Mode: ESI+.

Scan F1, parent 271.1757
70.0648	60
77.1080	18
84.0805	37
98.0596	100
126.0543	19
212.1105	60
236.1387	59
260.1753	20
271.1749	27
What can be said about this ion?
Precursor loses H2O + NH3 to 236.1387. Elutes at 549 s. Energy setting: 35.

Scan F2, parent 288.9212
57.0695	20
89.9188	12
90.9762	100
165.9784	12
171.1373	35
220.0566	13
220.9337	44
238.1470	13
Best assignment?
No annotation. Elutes at 550 s. Energy setting: 35.

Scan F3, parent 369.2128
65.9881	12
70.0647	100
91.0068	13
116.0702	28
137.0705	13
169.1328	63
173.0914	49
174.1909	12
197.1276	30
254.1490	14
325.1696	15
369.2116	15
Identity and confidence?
[M+H]+ of C17H28N4O5; probably Pro-Val-Gly-Pro, CC(C)C(NC(=O)C1CCCN1)C(=O)NCC(=O)N1CCCC1C(=O)O or a near isomer. Elutes at 552 s. Energy setting: 35.
Chance of each structure for C17H28N4O5 [M+H]+: Pro-Val-Gly-Pro, CC(C)C(NC(=O)C1CCCN1)C(=O)NCC(=O)N1CCCC1C(=O)O (0.71); none of these (0.29)
Peak assignments: 70.0647: C4H8N+; 116.0702: C5H10NO2+; 137.0705: C7H9N2O+; 169.1328: C9H17N2O+; 173.0914: C7H13N2O3+; 197.1276: C10H17N2O2+; 254.1490: C12H20N3O3+; 369.2116: C17H29N4O5+ (precursor)

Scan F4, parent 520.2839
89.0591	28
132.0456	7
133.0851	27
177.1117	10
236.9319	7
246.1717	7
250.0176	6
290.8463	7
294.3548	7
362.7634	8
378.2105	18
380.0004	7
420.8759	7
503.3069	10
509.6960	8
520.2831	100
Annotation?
No annotation. The spectrum may be mixed. Elutes at 553 s. Energy setting: 35.

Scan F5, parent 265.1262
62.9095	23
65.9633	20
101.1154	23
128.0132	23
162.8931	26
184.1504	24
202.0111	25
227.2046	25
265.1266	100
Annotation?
Composition C10H18N4NaO3+; not identified further. Another ion of the same compound would help confirm this. Much of the strong signal is not assigned to this ion. Elutes at 554 s. Energy setting: 35.

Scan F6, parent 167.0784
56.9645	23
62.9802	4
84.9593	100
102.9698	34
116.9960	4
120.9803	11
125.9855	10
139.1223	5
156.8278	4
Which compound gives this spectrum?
Likely inorganic or metal-containing ion. The spectrum may be mixed. Elutes at 550 s. Energy setting: 35.

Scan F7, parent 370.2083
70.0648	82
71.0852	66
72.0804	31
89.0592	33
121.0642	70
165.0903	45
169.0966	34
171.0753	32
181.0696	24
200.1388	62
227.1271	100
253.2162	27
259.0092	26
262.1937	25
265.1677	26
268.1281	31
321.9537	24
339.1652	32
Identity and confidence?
Precursor loses CH5N to 339.1652. The spectrum may be mixed. Elutes at 549 s. Energy setting: 35.

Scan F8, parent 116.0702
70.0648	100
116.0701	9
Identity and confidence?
Likely Proline, O=C(O)C1CCCN1 (C5H9NO2, [M+H]+). A better scan would help confirm this. Elutes at 554 s. Energy setting: 35.
Chance of each structure for C5H9NO2 [M+H]+: Proline, O=C(O)C1CCCN1 (0.76); none of these (0.24)
Peak assignments: 70.0648: C4H8N+ pyrrolinium (proline/pyrrolidine immonium); 116.0701: C5H10NO2+ (precursor)

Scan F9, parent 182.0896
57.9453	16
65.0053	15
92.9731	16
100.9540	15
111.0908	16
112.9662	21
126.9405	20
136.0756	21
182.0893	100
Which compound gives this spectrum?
Composition C6H13N3NaO2+; not identified further. Another ion of the same compound would help confirm this. Elutes at 550 s. Energy setting: 35.

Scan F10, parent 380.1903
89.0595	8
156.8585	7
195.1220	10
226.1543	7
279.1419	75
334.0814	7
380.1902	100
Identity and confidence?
Unknown. Elutes at 550 s. Energy setting: 35.

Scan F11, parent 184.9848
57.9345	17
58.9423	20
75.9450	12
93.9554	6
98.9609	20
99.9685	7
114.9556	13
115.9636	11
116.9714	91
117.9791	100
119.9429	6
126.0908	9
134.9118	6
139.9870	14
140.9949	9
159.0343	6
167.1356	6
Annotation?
Likely inorganic or metal-containing ion. Elutes at 555 s. Energy setting: 35.

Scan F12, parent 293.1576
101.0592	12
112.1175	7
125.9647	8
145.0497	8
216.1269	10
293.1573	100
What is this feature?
Ion formula probably C12H22N4NaO3+. Another ion of the same compound would help confirm this. Elutes at 551 s. Energy setting: 35.

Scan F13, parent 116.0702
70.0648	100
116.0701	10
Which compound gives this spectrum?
Likely Proline, O=C(O)C1CCCN1 (C5H9NO2, [M+H]+). A better scan would help confirm this. Elutes at 548 s. Energy setting: 35.
Chance of each structure for C5H9NO2 [M+H]+: Proline, O=C(O)C1CCCN1 (0.75); 2-(prop-1-enylamino)acetic acid, CC=CNCC(=O)O (0.03); none of these (0.22)
Peak assignments: 70.0648: C4H8N+ pyrrolinium (proline/pyrrolidine immonium); 116.0701: C5H10NO2+ (precursor)

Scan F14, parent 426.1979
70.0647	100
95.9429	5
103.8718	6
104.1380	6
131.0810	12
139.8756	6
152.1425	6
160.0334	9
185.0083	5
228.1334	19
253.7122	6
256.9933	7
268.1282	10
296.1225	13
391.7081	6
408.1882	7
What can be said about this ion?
Not annotated. Elutes at 551 s. Energy setting: 35.

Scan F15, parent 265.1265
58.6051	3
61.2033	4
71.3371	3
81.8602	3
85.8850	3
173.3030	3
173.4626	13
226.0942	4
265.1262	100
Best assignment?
Composition C10H18N4NaO3+; not identified further. Another ion of the same compound would help confirm this. Elutes at 550 s. Energy setting: 35.

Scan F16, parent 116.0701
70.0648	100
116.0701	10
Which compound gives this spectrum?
Likely Proline, O=C(O)C1CCCN1 (C5H9NO2, [M+H]+). Class: Carboxylic acids and derivatives. A better scan would help confirm this. Elutes at 551 s. Energy setting: 35.
Chance of each structure for C5H9NO2 [M+H]+: Proline, O=C(O)C1CCCN1 (0.75); 2-(prop-1-enylamino)acetic acid, CC=CNCC(=O)O (0.03); none of these (0.22)
Peak assignments: 70.0648: C4H8N+ pyrrolinium (proline/pyrrolidine immonium); 116.0701: C5H10NO2+ (precursor)

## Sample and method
Organism or sample type: Homo sapiens
Instrument: Obitrap ID-X Tribrid
Material: tibial bone
Time: 2-10 days (fresh, pre-placement)
Clinical group: deceased body donor
Decomposition stage: Fresh
Method: HILIC, positive ESI, metabolomics
Project: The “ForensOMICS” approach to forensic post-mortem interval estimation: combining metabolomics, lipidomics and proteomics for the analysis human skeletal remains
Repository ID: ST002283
